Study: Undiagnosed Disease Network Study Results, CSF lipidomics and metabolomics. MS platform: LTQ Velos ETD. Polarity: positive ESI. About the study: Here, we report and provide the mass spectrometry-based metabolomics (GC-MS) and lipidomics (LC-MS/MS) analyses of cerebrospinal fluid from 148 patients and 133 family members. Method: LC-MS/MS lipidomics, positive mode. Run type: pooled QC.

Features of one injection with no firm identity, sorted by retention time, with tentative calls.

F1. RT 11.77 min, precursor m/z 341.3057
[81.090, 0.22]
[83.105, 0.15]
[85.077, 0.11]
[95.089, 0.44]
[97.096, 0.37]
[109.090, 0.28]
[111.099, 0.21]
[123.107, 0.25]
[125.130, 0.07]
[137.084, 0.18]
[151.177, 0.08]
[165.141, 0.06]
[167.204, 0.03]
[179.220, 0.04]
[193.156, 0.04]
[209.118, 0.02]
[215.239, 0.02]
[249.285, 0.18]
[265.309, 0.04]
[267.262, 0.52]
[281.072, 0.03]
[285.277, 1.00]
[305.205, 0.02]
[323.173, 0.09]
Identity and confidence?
Ion formula probably C21H41O3+. A better scan would help confirm this.

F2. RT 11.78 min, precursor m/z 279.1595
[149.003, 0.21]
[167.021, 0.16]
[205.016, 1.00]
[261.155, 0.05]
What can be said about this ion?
Composition C16H23O4+; not identified further. A better scan would help confirm this. Some main peaks are unassigned, so the spectrum may be mixed.

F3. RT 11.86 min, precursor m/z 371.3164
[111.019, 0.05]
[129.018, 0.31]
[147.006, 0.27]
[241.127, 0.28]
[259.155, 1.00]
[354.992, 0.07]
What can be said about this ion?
Composition C22H43O4+; not identified further. A better scan would help confirm this. Some main peaks are unassigned, so the spectrum may be mixed.
